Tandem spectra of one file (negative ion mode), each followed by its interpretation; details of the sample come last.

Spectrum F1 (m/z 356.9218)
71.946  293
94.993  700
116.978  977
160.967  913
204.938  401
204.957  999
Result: Likely inorganic or metal-containing ion. Eluted at 0.4 min. Energy setting: 60.

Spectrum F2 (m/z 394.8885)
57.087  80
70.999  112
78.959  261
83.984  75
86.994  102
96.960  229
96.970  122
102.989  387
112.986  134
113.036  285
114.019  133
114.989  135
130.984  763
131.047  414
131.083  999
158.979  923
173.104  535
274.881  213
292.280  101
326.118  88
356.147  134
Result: Likely inorganic or metal-containing ion. This scan alone may not settle the call. Eluted at 0.5 min. Energy setting: 60.

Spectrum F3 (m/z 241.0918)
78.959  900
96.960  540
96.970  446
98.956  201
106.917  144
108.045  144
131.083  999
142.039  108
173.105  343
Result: The ion is C7H14N4NaO4-. Another ion of the same compound would help confirm this. Much of the strong signal is not assigned to this ion. Eluted at 0.5 min. Energy setting: 60.

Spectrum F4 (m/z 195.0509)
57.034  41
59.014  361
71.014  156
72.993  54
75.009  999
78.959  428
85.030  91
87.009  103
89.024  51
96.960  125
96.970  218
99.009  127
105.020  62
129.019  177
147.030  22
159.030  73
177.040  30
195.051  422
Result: Likely Gluconic acid, O=C(O)C(O)C(O)C(O)C(O)CO or a close isomer (C6H12O7, [M-H]-). Class: Organooxygen compounds. Eluted at 0.5 min. Energy setting: 60.
Fragment ions: 195.051 = C6H11O7- precursor | 159.030 = C6H7O5- | 129.019 = C5H5O4- | 105.020 = C3H5O4- | 99.009 = C4H3O3- | 89.024 = C3H5O3- | 87.009 = C3H3O3- | 85.030 = C4H5O2- | 75.009 = C2H3O3- | 72.993 = C2HO3- | 71.014 = C3H3O2- | 59.014 = C2H3O2- | 57.034 = C3H5O-
Chance of each structure for C6H12O7 [M-H]-: Gluconic acid, O=C(O)C(O)C(O)C(O)C(O)CO (88%) | other (12%)

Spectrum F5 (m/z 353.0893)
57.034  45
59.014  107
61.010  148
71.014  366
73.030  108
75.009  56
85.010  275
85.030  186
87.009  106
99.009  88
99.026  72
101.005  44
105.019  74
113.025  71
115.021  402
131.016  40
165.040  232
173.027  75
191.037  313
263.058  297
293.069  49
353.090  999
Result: Losses from the precursor: C2H4O2 to 293.069, C6H10O5 to 191.037, C6H12O6 to 173.027. Small ions: 113.025 C5H5O3-, 105.019 C3H5O4-, 99.009 C4H3O3-, 87.009 C3H3O3-, 85.030 C4H5O2-, 75.009 C2H3O3-, 73.030 C3H5O2-, 71.014 C3H3O2-, 59.014 C2H3O2-, 57.034 C3H5O-. Eluted at 0.5 min. Energy setting: 60.

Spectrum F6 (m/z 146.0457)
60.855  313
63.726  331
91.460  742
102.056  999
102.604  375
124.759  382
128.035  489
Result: C5H9NO4, seen as [M-H]-; assigned to glutamic acid, NC(CCC(=O)O)C(=O)O. Much of the strong signal is not assigned to this ion. Eluted at 0.5 min. Energy setting: 60.

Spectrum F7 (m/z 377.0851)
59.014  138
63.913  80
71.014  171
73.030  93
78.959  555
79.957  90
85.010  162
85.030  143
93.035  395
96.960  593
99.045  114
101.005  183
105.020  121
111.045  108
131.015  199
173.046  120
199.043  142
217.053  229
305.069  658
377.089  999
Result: Small ions: 173.046 C7H9O5-, 111.045 C6H7O2-, 99.045 C5H7O2-, 93.035 C6H5O-, 85.030 C4H5O2-, 73.030 C3H5O2-, 71.014 C3H3O2-, 59.014 C2H3O2-. Eluted at 0.5 min. Energy setting: 60.

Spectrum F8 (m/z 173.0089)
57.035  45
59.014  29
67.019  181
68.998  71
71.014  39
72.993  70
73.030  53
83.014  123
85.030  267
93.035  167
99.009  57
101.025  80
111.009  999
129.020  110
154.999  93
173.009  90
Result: [M-H]- of C6H6O6; a weak lead is Dehydroascorbic acid, O=C1OC(C(O)CO)C(=O)C1=O or something close to it. Eluted at 0.6 min. Energy setting: 60.
Fragment ions: 173.009 = C6H5O6- precursor | 129.020 = C5H5O4- | 111.009 = C5H3O3- | 101.025 = C4H5O3- | 99.009 = C4H3O3- | 85.030 = C4H5O2- | 83.014 = C4H3O2- | 73.030 = C3H5O2- | 72.993 = C2HO3- | 68.998 = C3HO2- | 67.019 = C4H3O- | 57.035 = C3H5O-
Chance of each structure for C6H6O6 [M-H]-: Dehydroascorbic acid, O=C1OC(C(O)CO)C(=O)C1=O (40%) | 2-hydroxy-2-(hydroxymethyl)-1,3-dioxepine-4,7-dione, O=C1C=CC(=O)OC(O)(CO)O1 (5%) | other (55%)

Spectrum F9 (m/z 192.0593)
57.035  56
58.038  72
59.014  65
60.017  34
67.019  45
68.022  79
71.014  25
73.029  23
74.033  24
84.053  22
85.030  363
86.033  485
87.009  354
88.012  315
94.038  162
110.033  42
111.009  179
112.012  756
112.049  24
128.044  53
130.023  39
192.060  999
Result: The ion is C7H11O6-. The selected precursor is its M+1 isotope peak. Eluted at 0.6 min. Energy setting: 60.

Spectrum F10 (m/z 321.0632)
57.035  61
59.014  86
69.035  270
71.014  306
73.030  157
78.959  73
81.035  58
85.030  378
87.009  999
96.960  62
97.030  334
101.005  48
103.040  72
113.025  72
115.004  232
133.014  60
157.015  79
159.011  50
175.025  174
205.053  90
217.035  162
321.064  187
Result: Small ions: 115.004 C4H3O4-, 113.025 C5H5O3-, 103.040 C4H7O3-, 97.030 C5H5O2-, 87.009 C3H3O3-, 85.030 C4H5O2-, 81.035 C5H5O-, 73.030 C3H5O2-, 71.014 C3H3O2-, 69.035 C4H5O-, 59.014 C2H3O2-, 57.035 C3H5O-. The spectrum may be mixed. Eluted at 0.6 min. Energy setting: 60.

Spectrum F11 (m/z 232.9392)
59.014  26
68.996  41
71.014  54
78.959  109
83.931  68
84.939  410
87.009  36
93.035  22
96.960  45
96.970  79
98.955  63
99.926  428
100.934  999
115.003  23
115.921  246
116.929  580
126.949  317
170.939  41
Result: Likely inorganic or metal-containing ion. Eluted at 0.6 min. Energy setting: 60.

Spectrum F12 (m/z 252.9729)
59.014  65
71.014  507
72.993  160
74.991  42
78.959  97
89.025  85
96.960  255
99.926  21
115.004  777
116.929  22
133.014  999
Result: Likely formula C4H9O9P ([M+Na-2H]-, ion C4H7NaO9P-). Another ion of the same compound would help confirm this. Eluted at 0.6 min. Energy setting: 60.
Fragment ions: 133.014 = C4H5O5- | 115.004 = C4H3O4- | 89.025 = C3H5O3- | 78.959 = O3P- | 72.993 = C2HO3- | 71.014 = C3H3O2- | 59.014 = C2H3O2-

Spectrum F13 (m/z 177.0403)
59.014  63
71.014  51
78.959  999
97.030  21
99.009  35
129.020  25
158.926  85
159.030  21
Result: Tentative composition C6H9O6-. Much of the strong signal is not assigned to this ion. The spectrum may be mixed. Eluted at 0.7 min. Energy setting: 60.

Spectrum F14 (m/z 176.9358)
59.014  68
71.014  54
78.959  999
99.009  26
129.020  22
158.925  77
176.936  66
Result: Losses from the precursor: H3PO4 to 78.959. Eluted at 0.7 min. Energy setting: 60.

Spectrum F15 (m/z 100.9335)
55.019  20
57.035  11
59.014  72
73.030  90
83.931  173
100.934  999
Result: Unknown. Eluted at 0.7 min. Energy setting: 60.

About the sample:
Sample origin: Quercus ilex
Acquired on: Thermo Q Exactive Orbitrap
Treatment: control (watered, not inoculated)
Method: negative mode
Material: leaf
Time: day 12
Run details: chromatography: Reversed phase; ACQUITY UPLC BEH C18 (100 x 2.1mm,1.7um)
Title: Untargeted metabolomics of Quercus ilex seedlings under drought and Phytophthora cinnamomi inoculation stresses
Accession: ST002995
